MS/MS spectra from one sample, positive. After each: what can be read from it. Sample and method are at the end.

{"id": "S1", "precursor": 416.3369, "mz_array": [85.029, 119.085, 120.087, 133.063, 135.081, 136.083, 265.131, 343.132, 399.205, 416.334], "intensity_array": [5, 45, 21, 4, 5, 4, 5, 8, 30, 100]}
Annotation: Tentative composition C23H46NO5+. This scan alone may not settle the call. Retention time: 1.1 min.

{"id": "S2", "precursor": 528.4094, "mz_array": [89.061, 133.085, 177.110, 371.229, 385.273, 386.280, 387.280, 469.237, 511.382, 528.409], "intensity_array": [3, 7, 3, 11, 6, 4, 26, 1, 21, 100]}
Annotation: Composition C26H58NO9+; not identified further. Class: Organooxygen compounds. (p = 0.95). Retention time: 1.1 min.
Peak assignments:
m/z 89.061 C4H9O2+
m/z 133.085 C6H13O3+
m/z 371.229 C16H35O9+
m/z 511.382 C26H55O9+ (NH3 lost)
m/z 528.409 C26H58NO9+ precursor

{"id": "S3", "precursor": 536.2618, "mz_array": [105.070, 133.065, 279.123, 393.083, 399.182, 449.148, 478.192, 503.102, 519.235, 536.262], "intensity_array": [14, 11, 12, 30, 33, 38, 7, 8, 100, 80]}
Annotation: Mass differences fit NH3 to 519.235. Fragments with one fitting formula: 105.070 C8H9+. No formula scored well. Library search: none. Retention time: 1.1 min.

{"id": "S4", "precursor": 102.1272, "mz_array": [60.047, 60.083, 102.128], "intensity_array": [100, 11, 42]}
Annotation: Tentative composition C6H16N+. Retention time: 1.1 min.

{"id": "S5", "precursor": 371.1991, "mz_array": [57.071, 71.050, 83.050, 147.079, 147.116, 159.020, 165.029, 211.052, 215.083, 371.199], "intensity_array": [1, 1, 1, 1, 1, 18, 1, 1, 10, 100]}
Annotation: Reads as metal adduct ion. (p = 0.51). Retention time: 1.3 min.

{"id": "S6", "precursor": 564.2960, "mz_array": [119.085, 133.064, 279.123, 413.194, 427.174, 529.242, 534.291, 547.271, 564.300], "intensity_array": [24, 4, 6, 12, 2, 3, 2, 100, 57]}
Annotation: Fragments with one fitting formula: 119.085 C9H11+. Ranked ion formulas (unconfirmed): C33H42NO7+ 0.44; C28H47NNaO7S+ 0.17. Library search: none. Retention time: 1.5 min.

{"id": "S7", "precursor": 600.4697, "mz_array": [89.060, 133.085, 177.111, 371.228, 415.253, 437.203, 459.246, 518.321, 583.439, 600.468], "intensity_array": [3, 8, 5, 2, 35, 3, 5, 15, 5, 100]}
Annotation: Tentatively Polidocanol, CCCCCCCCCCCCOCCOCCOCCOCCOCCOCCOCCOCCOCCO or a related isomer (C30H62O10, [M+NH4]+). (p = 0.66). Retention time: 1.5 min.
Structure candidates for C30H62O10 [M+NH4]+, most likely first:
0.66 Polidocanol, CCCCCCCCCCCCOCCOCCOCCOCCOCCOCCOCCOCCOCCO
0.03 CCCCCCCCCCC(C)OCCOCCOCCOCCOCCOCCOCCOCCOCCO (in silico)
0.31 not listed
Peak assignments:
m/z 89.060 C4H9O2+
m/z 133.085 C6H13O3+
m/z 177.111 C8H17O4+
m/z 371.228 C16H35O9+
m/z 415.253 C18H39O10+
m/z 583.439 C30H63O10+ (NH3 lost)
m/z 600.468 C30H66NO10+ precursor

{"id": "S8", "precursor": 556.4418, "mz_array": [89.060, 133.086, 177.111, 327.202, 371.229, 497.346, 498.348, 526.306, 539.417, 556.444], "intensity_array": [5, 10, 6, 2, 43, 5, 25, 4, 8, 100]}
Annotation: Tentatively Octaethylene glycol monododecyl ether, CCCCCCCCCCCCOCCOCCOCCOCCOCCOCCOCCOCCO or a related isomer (C28H58O9, [M+NH4]+). Class: Organooxygen compounds. (p = 0.58). Retention time: 1.6 min.
Structure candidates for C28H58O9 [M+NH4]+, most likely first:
0.58 Octaethylene glycol monododecyl ether, CCCCCCCCCCCCOCCOCCOCCOCCOCCOCCOCCOCCO
0.03 CCCCCCCCCCC(C)OCCOCCOCCOCCOCCOCCOCCOCCO (in silico)
0.39 not listed
Peak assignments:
m/z 89.060 C4H9O2+
m/z 133.086 C6H13O3+
m/z 177.111 C8H17O4+
m/z 327.202 C14H31O8+
m/z 371.229 C16H35O9+
m/z 539.417 C28H59O9+ (NH3 lost)
m/z 556.444 C28H62NO9+ precursor

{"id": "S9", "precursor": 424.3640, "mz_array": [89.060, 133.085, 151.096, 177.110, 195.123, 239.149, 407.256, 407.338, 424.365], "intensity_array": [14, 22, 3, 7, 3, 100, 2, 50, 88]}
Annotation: Likely Laureth-5, CCCCCCCCCCCCOCCOCCOCCOCCOCCO or a close isomer (C22H46O6, [M+NH4]+). Class: Organooxygen compounds. (p = 0.78). Retention time: 1.7 min.
Structure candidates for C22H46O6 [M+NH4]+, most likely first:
0.78 Laureth-5, CCCCCCCCCCCCOCCOCCOCCOCCOCCO
0.04 CCCCCCCCCCC(C)OCCOCCOCCOCCOCCO
0.18 not listed
Peak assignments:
m/z 239.149 C10H23O6+
m/z 407.338 C22H47O6+ (NH3 lost)
m/z 424.365 C22H50NO6+ precursor

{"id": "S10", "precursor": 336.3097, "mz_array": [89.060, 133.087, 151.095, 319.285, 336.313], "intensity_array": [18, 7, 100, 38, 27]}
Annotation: Likely Triethylene Glycol Monododecyl Ether, CCCCCCCCCCCCOCCOCCOCCO or a close isomer (C18H38O4, [M+NH4]+). Class: Organooxygen compounds. (p = 0.80). Retention time: 1.8 min.
Structure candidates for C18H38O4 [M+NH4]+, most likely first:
0.80 Triethylene Glycol Monododecyl Ether, CCCCCCCCCCCCOCCOCCOCCO
0.03 2-[2-[2-(10-methylundecoxy)ethoxy]ethoxy]ethanol, CC(C)CCCCCCCCCOCCOCCOCCO
0.17 not listed
Peak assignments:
m/z 151.095 C6H15O4+
m/z 319.285 C18H39O4+ (NH3 lost)
m/z 336.313 C18H42NO4+ precursor

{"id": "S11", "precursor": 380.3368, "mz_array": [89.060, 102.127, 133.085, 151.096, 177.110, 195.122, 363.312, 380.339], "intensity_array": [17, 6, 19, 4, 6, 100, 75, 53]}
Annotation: Likely 3,6,9,12-Tetraoxatetracosan-1-ol, CCCCCCCCCCCCOCCOCCOCCOCCO or a close isomer (C20H42O5, [M+NH4]+). Class: Organooxygen compounds. (p = 0.79). Retention time: 1.8 min.
Structure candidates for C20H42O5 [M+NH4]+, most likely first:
0.79 3,6,9,12-Tetraoxatetracosan-1-ol, CCCCCCCCCCCCOCCOCCOCCOCCO
0.04 2-[2-[2-[2-(3-methylundecoxy)ethoxy]ethoxy]ethoxy]ethanol, CCCCCCCCC(C)CCOCCOCCOCCOCCO
0.17 not listed
Peak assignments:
m/z 151.096 C6H15O4+
m/z 195.122 C8H19O5+
m/z 363.312 C20H43O5+ (NH3 lost)
m/z 380.339 C20H46NO5+ precursor

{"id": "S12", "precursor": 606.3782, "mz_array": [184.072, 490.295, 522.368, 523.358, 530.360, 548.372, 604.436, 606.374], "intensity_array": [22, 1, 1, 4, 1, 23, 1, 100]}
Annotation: Ranked ion formulas (unconfirmed): C30H57NO9P+ 0.42. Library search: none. Retention time: 1.8 min.

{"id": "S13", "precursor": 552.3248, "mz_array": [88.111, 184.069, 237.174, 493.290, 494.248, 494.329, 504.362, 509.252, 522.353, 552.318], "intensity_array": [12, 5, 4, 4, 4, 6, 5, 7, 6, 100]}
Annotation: Fragments with one fitting formula: 88.111 C5H14N+. No formula scored well. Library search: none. Retention time: 1.9 min.

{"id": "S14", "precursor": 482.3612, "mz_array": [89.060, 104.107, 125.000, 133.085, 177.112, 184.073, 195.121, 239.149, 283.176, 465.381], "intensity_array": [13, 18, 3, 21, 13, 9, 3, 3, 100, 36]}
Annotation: Tentative composition C24H53NO6P+. Retention time: 2.0 min.

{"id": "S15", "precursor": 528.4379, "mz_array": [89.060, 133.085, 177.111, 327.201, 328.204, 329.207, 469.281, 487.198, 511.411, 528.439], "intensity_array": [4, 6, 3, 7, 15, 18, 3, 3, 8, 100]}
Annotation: Mass differences fit NH3 to 511.411. Fragments with one fitting formula: 89.060 C4H9O2+. Often a marker: 89.060 (polyethylene glycol unit); isomers are possible. No formula scored well. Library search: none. Retention time: 2.0 min.

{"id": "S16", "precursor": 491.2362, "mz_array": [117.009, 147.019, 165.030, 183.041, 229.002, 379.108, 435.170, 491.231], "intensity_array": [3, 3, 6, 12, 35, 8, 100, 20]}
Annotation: Tentative composition C23H41O7P2+. Class: Benzene and substituted derivatives. (p = 0.59). Retention time: 2.0 min.
Peak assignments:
m/z 165.030 C5H10O4P+
m/z 229.002 C5H11O6P2+
m/z 379.108 C15H25O7P2+
m/z 435.170 C19H33O7P2+ (C4H8 lost)
m/z 491.231 C23H41O7P2+ precursor

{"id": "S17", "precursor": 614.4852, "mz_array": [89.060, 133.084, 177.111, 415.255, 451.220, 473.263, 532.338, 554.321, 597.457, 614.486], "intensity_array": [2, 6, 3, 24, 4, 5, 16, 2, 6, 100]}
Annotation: Ion C31H68NO10+, likely [M+NH4]+ of C31H64O10; structure open. (p = 0.85). Retention time: 2.0 min.
Structure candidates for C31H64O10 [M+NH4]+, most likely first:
0.17 CCCCCCCCCCCCCOCCOCCOCCOCCOCCOCCOCCOCCOCCO
0.07 CC(C)CCCCCCCCCCOCCOCCOCCOCCOCCOCCOCCOCCOCCO
0.06 CCCCCCCCCCCC(C)OCCOCCOCCOCCOCCOCCOCCOCCOCCO (in silico)
0.70 not listed
Peak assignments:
m/z 89.060 C4H9O2+
m/z 177.111 C8H17O4+
m/z 415.255 C18H39O10+
m/z 597.457 C31H65O10+ (NH3 lost)
m/z 614.486 C31H68NO10+ precursor

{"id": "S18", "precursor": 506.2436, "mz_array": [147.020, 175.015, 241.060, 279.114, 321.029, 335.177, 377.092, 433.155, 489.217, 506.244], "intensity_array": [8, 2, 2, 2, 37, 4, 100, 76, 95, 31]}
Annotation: Ion C23H42NO7P2+, likely [M+NH4]+ of C23H38O7P2; structure open. (p = 0.81). Retention time: 2.1 min.
Structure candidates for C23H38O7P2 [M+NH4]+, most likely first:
0.18 CC(C)(C)c1cc(C(C)(C)C)c(OP2OCC3(CO2)COP(=O)(O)OC3)c(C(C)(C)C)c1 (in silico)
0.82 not listed
Peak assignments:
m/z 147.020 C5H8O3P+
m/z 321.029 C11H15O7P2+
m/z 335.177 C19H28O3P+
m/z 377.092 C15H23O7P2+
m/z 433.155 C19H31O7P2+ (C4H11N lost)
m/z 489.217 C23H39O7P2+ (NH3 lost)
m/z 506.244 C23H42NO7P2+ precursor

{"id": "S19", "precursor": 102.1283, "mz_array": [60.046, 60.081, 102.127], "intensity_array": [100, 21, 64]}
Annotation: Ion C6H16N+, likely [M+H]+ of C6H15N; structure open. Retention time: 2.1 min.

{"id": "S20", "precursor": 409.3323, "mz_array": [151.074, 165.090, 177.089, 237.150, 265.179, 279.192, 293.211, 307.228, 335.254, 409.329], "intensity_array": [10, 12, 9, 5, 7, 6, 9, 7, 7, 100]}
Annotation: Tentative composition C25H45O4+. This scan alone may not settle the call. (p = 0.76). Retention time: 2.1 min.
Peak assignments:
m/z 151.074 C9H11O2+
m/z 165.090 C10H13O2+
m/z 265.179 C16H25O3+
m/z 293.211 C18H29O3+
m/z 307.228 C19H31O3+
m/z 409.329 C25H45O4+ precursor

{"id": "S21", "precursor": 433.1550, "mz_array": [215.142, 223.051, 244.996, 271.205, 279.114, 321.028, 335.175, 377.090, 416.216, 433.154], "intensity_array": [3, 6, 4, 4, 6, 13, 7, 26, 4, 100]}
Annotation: Mass differences fit C4H8 to 377.090, H3PO4 to 335.175. No formula scored well. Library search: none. Retention time: 2.1 min.

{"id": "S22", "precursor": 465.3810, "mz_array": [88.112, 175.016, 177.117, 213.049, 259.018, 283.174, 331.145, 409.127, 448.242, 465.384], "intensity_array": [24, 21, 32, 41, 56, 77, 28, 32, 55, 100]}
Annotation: Fragments with one fitting formula: 88.112 C5H14N+. No formula scored well. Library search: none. Retention time: 2.1 min.

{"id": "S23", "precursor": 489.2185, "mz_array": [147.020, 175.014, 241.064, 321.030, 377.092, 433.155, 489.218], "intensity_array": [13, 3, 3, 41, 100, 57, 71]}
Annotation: Tentative composition C23H39O7P2+. Another ion of the same compound would help confirm this. (p = 0.79). Retention time: 2.1 min.
Peak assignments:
m/z 147.020 C5H8O3P+
m/z 321.030 C11H15O7P2+
m/z 377.092 C15H23O7P2+
m/z 433.155 C19H31O7P2+ (C4H8 lost)
m/z 489.218 C23H39O7P2+ precursor

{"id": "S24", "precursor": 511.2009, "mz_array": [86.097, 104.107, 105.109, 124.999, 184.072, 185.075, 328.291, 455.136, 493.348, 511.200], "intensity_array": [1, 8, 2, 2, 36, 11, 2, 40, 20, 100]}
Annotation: Mass differences fit C4H8 to 455.136. Fragments with one fitting formula: 104.107 C5H14NO+. Often a marker: 104.107 (choline); isomers are possible. No formula scored well. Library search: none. Retention time: 2.1 min.

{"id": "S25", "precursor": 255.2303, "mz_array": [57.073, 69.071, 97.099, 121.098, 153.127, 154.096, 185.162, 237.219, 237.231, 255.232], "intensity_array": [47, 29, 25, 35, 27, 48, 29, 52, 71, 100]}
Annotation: Mass differences fit H2O to 237.219. No formula scored well. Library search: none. Retention time: 2.1 min.

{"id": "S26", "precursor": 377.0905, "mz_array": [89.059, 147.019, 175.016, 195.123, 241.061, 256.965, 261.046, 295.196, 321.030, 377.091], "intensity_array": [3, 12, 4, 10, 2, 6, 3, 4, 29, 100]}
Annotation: Probably not a sample metabolite as such: iron adduct ion, FeC17H23NO5+. (p = 0.82). Retention time: 2.1 min.

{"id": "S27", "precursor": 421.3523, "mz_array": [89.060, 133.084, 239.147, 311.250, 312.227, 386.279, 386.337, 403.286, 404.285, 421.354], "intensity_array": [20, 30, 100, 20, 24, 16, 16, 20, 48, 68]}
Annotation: Tentative composition C23H49O6+. This scan alone may not settle the call. Retention time: 2.1 min.

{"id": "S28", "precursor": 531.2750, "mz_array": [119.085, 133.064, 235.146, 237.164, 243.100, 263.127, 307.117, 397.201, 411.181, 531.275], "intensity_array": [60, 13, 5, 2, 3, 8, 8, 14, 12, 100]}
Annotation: Tentative composition C33H39O6+. Another ion of the same compound would help confirm this. (p = 0.85). Retention time: 2.2 min.
Peak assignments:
m/z 119.085 C9H11+
m/z 133.064 C9H9O+
m/z 235.146 C18H19+
m/z 243.100 C15H15O3+
m/z 263.127 C15H19O4+
m/z 307.117 C16H19O6+
m/z 397.201 C24H29O5+
m/z 411.181 C24H27O6+
m/z 531.275 C33H39O6+ precursor

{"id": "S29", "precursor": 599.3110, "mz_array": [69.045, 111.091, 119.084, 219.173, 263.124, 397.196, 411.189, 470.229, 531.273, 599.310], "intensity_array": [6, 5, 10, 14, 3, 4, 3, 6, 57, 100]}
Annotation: Fragments with one fitting formula: 111.091 C6H11N2+, 69.045 C3H5N2+. No formula scored well. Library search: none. Retention time: 2.2 min.

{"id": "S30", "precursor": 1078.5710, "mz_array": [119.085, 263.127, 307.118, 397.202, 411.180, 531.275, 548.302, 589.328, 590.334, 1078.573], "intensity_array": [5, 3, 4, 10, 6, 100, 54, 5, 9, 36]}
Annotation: Tentative composition C66H80NO12+. Another ion of the same compound would help confirm this. Some main peaks are unassigned, so the spectrum may be mixed. Retention time: 2.2 min.

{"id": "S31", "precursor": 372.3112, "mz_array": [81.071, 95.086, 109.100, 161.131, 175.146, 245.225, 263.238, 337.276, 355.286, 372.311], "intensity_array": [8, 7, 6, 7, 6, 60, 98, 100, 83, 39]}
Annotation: Composition C21H42NO4+; not identified further. Retention time: 2.2 min.

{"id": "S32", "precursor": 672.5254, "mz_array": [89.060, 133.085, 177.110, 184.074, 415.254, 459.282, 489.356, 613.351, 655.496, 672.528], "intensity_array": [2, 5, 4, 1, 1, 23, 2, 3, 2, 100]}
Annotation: Ion C34H74NO11+, likely [M+NH4]+ of C34H70O11; structure open. Class: Organooxygen compounds. (p = 0.84). Retention time: 2.2 min.
Structure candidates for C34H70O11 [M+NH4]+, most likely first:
0.35 CCCCCCCCCCCCCCOCCOCCOCCOCCOCCOCCOCCOCCOCCOCCO
0.05 CCCCCCCCCCCCC(C)OCCOCCOCCOCCOCCOCCOCCOCCOCCOCCO (in silico)
0.60 not listed
Peak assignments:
m/z 89.060 C4H9O2+
m/z 133.085 C6H13O3+
m/z 415.254 C18H39O10+
m/z 459.282 C20H43O11+
m/z 655.496 C34H71O11+ (NH3 lost)
m/z 672.528 C34H74NO11+ precursor

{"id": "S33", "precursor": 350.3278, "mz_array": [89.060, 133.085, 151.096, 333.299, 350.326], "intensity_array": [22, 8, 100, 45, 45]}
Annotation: Tentatively 2-[2-(2-tridecoxyethoxy)ethoxy]ethanol, CCCCCCCCCCCCCOCCOCCOCCO or a related isomer (C19H40O4, [M+NH4]+). Class: Organooxygen compounds. (p = 0.51). Retention time: 2.2 min.
Structure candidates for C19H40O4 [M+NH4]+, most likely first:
0.51 2-[2-(2-tridecoxyethoxy)ethoxy]ethanol, CCCCCCCCCCCCCOCCOCCOCCO
0.49 not listed
Peak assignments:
m/z 151.096 C6H15O4+
m/z 333.299 C19H41O4+ (NH3 lost)
m/z 350.326 C19H44NO4+ precursor

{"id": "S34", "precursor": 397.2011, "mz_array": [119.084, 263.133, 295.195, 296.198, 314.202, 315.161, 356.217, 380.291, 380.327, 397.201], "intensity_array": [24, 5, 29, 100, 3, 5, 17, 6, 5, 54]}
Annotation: Tentative composition C24H29O5+. This scan alone may not settle the call. Some main peaks are unassigned, so the spectrum may be mixed. Retention time: 2.2 min.

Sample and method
Species: Mus musculus
Study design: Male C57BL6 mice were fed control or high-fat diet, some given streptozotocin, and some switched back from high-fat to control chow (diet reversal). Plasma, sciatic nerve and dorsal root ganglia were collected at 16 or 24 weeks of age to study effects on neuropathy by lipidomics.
Treatment: high-fat diet, diet reversed to control
Strain: C57BL/6
Time: 24 weeks of age
Material: plasma
Dataset: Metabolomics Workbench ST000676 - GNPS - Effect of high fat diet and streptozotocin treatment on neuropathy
